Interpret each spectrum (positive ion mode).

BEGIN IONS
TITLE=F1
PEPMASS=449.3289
83.084 16 C6H11+
149.134 18 C11H17+
155.089 19
157.105 18
159.119 23
171.117 23 C13H15+
299.238 29 C21H31O+
377.290 19
395.291 37 C27H39O2+ (3 H2O lost)
396.301 21
411.296 24
413.305 100 C27H41O3+ (2 H2O lost)
414.310 16
429.303 23
431.315 85 C27H43O4+ (H2O lost)
432.330 36
447.307 32
449.331 19 precursor
END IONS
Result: Tentative composition C27H45O5+. This scan alone may not settle the call. (p = 0.73). RT = 6.3 min

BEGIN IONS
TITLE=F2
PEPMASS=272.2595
115.074 6 C6H11O2+
116.989 5
128.032 7
191.088 6
197.187 5
211.128 5
217.043 5
217.193 7
219.102 5
222.104 5
224.238 11 C15H30N+ (CH4O2 lost)
226.099 5
233.194 5
236.240 8
241.130 5
254.249 100 C16H32NO+ (H2O lost)
255.249 24
262.157 6
END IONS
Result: C16H34NO2+; most likely C16H33NO2 as [M+H]+. No structure assigned. (p = 0.81). RT = 6.2 min

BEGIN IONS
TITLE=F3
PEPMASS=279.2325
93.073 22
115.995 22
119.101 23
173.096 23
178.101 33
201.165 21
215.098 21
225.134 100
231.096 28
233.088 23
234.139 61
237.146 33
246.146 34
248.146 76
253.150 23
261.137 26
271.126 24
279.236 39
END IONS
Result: Tentative composition C18H31O2+. This scan alone may not settle the call. Much of the strong signal is not assigned to this ion. RT = 6.2 min

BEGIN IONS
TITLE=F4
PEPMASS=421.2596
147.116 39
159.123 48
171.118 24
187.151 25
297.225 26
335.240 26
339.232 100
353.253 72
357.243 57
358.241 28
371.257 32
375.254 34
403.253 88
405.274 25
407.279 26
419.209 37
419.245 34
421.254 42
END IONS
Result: Tentative composition C24H37O6+. RT = 5.9 min

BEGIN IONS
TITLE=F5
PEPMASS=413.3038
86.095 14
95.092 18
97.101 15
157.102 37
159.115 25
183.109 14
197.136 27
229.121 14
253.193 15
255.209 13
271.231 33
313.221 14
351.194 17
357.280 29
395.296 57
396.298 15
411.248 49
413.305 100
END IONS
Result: Mass differences fit H2O to 395.296. By mass alone: 97.101 C7H13+, 86.095 C5H12N+. Possible markers: 86.095 (leucine or isoleucine immonium). Formula: undetermined. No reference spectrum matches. RT = 6.1 min

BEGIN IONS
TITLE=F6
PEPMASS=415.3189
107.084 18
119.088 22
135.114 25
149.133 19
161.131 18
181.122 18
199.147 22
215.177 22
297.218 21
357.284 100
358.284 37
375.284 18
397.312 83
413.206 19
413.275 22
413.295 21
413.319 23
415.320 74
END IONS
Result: Tentative composition C27H43O3+. Much of the strong signal is not assigned to this ion. RT = 6.1 min

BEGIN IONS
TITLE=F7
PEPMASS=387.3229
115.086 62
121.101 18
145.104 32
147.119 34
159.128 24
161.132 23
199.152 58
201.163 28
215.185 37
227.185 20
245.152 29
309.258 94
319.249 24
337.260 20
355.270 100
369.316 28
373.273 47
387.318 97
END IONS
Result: Tentative composition C21H43N2O4+. This scan alone may not settle the call. RT = 6.5 min

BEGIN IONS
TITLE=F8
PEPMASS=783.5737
145.099 9
149.135 7
173.133 6 C13H17+
215.180 8 C16H23+
245.156 7 C16H21O2+
309.261 25 C23H33+
310.266 6
337.253 8 C24H33O+
338.258 5
355.266 26 C24H35O2+
356.269 9
357.278 22 C24H37O2+
373.276 49 C24H37O3+
374.281 6
375.290 5 C24H39O3+
389.234 5 C23H33O5+
391.285 100 C24H39O4+
392.290 32
END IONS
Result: C48H79O8+; most likely C48H78O8 as [M+H]+. No structure assigned. This scan alone may not settle the call. (p = 0.73). RT = 6.4 min.
Structure candidates for C48H78O8 [M+H]+, most likely first: CC(CCC(=O)O)C1CCC2C3C(O)CC4CC(OC(=O)CCC(C)C5CCC6C7C(O)CC8CC(O)CCC8(C)C7CC(O)C56C)CCC4(C)C3CCC12C: 27% | CC(CCC(=O)OC1CCC2(C)C(C1)CC(O)C1C2CC(O)C2(C)C(C(C)CCC(=O)O)CCC12)C1CCC2C3CCC4CC(O)CCC4(C)C3CC(O)C12C: 7% | CC(CCC(=O)OC1CCC2(C)C(C1)CC(O)C1C2CC(O)C2(C)C(C(C)CCC(=O)O)CCC12)C1CCC2C3C(O)CC4CC(O)CCC4(C)C3CCC12C: 5% | none of these: 61%

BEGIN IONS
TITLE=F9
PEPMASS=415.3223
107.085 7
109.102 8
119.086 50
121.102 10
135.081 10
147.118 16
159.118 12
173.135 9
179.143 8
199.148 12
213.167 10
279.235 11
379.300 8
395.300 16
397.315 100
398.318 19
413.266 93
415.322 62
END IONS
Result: Tentative composition C27H43O3+. RT = 6.5 min

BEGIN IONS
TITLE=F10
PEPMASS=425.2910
95.084 10 C7H11+
121.101 17 C9H13+
171.125 10
173.132 9 C13H17+
335.240 25
336.240 9
343.270 17
353.250 32 C24H33O2+ (H8O4 lost)
354.257 10
355.264 62
356.263 10
371.259 17 C24H35O3+ (3 H2O lost)
372.268 14
373.277 27
374.279 10
407.280 38 C24H39O5+ (H2O lost)
423.225 9
425.289 100 precursor
END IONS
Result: Tentative composition C24H41O6+. Likely class: Steroids and steroid derivatives. (p = 0.83). RT = 5.9 min

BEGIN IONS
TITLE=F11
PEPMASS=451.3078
95.088 12
133.103 14
145.103 12
147.117 16 C11H15+
149.133 13 C11H17+
161.136 12
187.151 18
279.223 12
337.252 11 C24H33O+
343.265 12 C23H35O2+
355.265 100 C24H35O2+ (C2H8O4 lost)
356.268 19
373.275 66 C24H37O3+ (C2H6O3 lost)
399.328 12
417.336 32
431.316 23
449.210 13
451.312 16
END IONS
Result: The ion is C26H43O6+. This scan alone may not settle the call. (p = 0.92). RT = 5.9 min

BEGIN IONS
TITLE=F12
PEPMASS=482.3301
75.026 51 C3H7S+
162.113 87 C7H16NO3+
199.147 25 C15H19+
255.098 21
335.183 30
337.203 44
337.246 26
349.254 26
353.200 42
374.259 22
426.204 33
428.298 100 C27H42NOS+ (3 H2O lost)
429.297 48
446.308 85 C27H44NO2S+ (2 H2O lost)
447.315 50
451.269 23
464.319 24 C27H46NO3S+ (H2O lost)
482.333 93 precursor
END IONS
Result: [M+H]+ of C27H47NO4S; a weak lead is CSCCNC(=O)CCC(C)C1CCC2C3C(O)CC4CC(O)CCC4(C)C3CC(O)C12C or something close to it. Likely class: Steroids and steroid derivatives. This scan alone may not settle the call. (p = 0.52). RT = 6.0 min.
Structure candidates for C27H47NO4S [M+H]+, most likely first: CSCCNC(=O)CCC(C)C1CCC2C3C(O)CC4CC(O)CCC4(C)C3CC(O)C12C: 37% | CSCCNC(=O)CCC(C)C1CCC2C3C(O)C(O)C4CC(O)CCC4(C)C3CCC12C: 11% | none of these: 52%

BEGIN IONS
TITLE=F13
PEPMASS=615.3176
182.071 5 C11H8N3+
195.138 5 C12H19O2+
202.087 62 C12H12NO2+
208.136 7
279.230 6
281.163 7
313.154 100
314.158 17
315.170 24
325.152 58
366.153 8
370.165 6
373.141 6
386.128 6 C17H21N3NaO6+
490.236 8
500.139 5
613.275 9
615.312 85 precursor
END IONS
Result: Tentatively Urobilinogen, CCC1=C(C)C(Cc2[nH]c(Cc3[nH]c(CC4NC(=O)C(C)=C4CC)c(C)c3CCC(=O)O)c(CCC(=O)O)c2C)NC1=O (C33H44N4O6, [M+Na]+). Likely class: Tetrapyrroles and derivatives. (p = 0.52). RT = 5.9 min.
Structure candidates for C33H44N4O6 [M+Na]+, most likely first: Urobilinogen, CCC1=C(C)C(Cc2[nH]c(Cc3[nH]c(CC4NC(=O)C(C)=C4CC)c(C)c3CCC(=O)O)c(CCC(=O)O)c2C)NC1=O: 52% | CCC1=C(C)C(Cc2[nH]c(Cc3[nH]c(CC4NC(=O)C(CC)=C4C)c(C)c3CCC(=O)O)c(CCC(=O)O)c2C)NC1=O: 16% | none of these: 32%

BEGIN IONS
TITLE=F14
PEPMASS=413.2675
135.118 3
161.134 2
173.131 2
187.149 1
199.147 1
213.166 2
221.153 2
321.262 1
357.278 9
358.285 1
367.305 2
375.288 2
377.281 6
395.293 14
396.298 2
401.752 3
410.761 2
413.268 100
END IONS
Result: Tentative composition C24H38NaO4+. This scan alone may not settle the call. RT = 6.3 min

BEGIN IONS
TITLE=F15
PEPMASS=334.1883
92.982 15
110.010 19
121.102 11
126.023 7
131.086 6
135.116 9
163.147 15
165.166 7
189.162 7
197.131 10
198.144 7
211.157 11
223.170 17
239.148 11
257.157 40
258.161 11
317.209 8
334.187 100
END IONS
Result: By mass alone: 121.102 C9H13+. Formula: undetermined. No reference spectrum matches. RT = 6.3 min

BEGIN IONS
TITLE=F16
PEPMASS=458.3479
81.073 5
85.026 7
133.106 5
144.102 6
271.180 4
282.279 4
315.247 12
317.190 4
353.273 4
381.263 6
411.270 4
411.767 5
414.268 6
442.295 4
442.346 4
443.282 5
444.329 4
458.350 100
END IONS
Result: Tentative composition C25H48NO6+. This scan alone may not settle the call. RT = 6.4 min

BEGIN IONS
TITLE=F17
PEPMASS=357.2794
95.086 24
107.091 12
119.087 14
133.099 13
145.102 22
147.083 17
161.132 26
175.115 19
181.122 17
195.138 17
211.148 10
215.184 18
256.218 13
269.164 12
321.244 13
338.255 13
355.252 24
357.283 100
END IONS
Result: The ion is C24H37O2+. This scan alone may not settle the call. RT = 6.5 min

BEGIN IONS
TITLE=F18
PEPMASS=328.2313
81.071 12 C6H9+
95.087 27 C7H11+
109.102 9 C8H13+
121.101 13 C9H13+
135.082 12 C6H15OS+
158.118 11 C8H16NO2+
171.100 11
191.176 27
237.149 9
251.179 12
291.202 12
293.205 34
295.228 13
308.105 14
308.350 10
309.205 15
311.206 100 C18H31O2S+ (NH3 lost)
312.202 20 C17H30NO2S+ (CH4 lost)
END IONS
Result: Tentative composition C18H34NO2S+. This scan alone may not settle the call. (p = 0.73). RT = 6.3 min

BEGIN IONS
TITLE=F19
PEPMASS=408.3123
145.100 18 C11H13+
147.122 11
149.132 11 C11H17+
158.099 11
159.118 14 C12H15+
171.117 11 C13H15+
175.115 11
199.156 10
213.166 12 C16H21+
309.258 67 C23H33+ (CH9NO4 lost)
310.262 16
337.260 20
355.263 83 C24H35O2+ (2 H2O + NH3 lost)
357.274 22
373.274 93 C24H37O3+ (H2O + NH3 lost)
374.275 19
391.284 100 C24H39O4+ (NH3 lost)
392.290 33
END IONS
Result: [M+NH4]+ of C24H38O4; probably 12-Ketolithocholic acid, CC(CCC(=O)O)C1CCC2C3CCC4CC(O)CCC4(C)C3CC(=O)C12C or a near isomer. Likely class: Steroids and steroid derivatives. (p = 0.76). RT = 6.4 min.
Structure candidates for C24H38O4 [M+NH4]+, most likely first: 12-Ketolithocholic acid, CC(CCC(=O)O)C1CCC2C3CCC4CC(O)CCC4(C)C3CC(=O)C12C: 45% | 3a,7k-chenodeoxy-cholic-acid, CC(CCC(=O)O)C1CCC2C3C(=O)CC4CC(O)CCC4(C)C3CCC12C: 7% | 3beta-Hydroxy-11-oxo-5beta-cholan-24-oic Acid, CC(CCC(=O)O)C1CCC2C3CCC4CC(O)CCC4(C)C3C(=O)CC12C: 4% | CC(CCC(=O)O)C1CCC2C3CCC4CCCCC4(C)C3C(=O)C(O)C12C: 3% | none of these: 41%

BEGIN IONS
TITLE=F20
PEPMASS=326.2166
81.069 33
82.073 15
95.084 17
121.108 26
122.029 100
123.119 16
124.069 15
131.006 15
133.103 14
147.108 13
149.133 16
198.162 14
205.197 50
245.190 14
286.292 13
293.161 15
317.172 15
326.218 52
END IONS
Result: Tentative composition C18H32NO2S+. RT = 6.2 min

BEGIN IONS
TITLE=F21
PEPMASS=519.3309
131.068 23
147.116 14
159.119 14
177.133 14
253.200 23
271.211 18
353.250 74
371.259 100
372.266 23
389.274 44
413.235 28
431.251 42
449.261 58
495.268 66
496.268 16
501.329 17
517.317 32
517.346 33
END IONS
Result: Tentative composition C30H47O7+. This scan alone may not settle the call. Much of the strong signal is not assigned to this ion. RT = 6.2 min

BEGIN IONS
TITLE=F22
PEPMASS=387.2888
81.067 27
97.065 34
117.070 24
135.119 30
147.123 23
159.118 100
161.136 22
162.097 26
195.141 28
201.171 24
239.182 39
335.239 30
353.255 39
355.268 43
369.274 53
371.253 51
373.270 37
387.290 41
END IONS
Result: Tentative composition C25H39O3+. Much of the strong signal is not assigned to this ion. RT = 6.2 min

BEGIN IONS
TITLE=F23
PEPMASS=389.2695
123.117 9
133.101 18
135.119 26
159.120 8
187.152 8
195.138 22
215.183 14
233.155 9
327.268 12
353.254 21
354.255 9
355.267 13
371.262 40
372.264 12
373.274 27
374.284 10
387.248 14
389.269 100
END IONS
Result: Tentative composition C24H37O4+. RT = 6.0 min

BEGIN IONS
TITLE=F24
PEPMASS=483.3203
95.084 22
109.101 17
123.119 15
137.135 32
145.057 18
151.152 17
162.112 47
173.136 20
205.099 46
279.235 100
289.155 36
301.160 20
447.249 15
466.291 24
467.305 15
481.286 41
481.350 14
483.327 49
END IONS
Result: Tentative composition C22H48N2O7P+. This scan alone may not settle the call. RT = 6.3 min

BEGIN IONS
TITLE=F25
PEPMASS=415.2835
119.088 12
120.090 9
121.099 8
137.096 9 C9H13O+
149.129 11
159.118 8 C12H15+
161.132 12 C12H17+
207.141 8
247.168 8
261.185 16
321.248 10
339.256 14 C20H35O4+ (C4H5Na lost)
357.281 100 C24H37O2+ (H3NaO2 lost)
358.285 36
362.264 8
375.291 23
413.301 22
415.280 56 precursor
END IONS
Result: Tentative composition C24H40NaO4+. Likely class: Steroids and steroid derivatives. (p = 0.86). RT = 6.3 min

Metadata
Organism: Mus musculus
Mass spectrometer: maXis
Sample metadata: health: NASH, obese, no b or t cells; antibiotics: none; extract: ethanol-water (9:1); strain: C57Bl/6; method: reverse phase C18, ESI positive, maXis Impact HD; time: 11 months; genotype: Rag1 knockout; material: feces; treatment: high-fat diet
Data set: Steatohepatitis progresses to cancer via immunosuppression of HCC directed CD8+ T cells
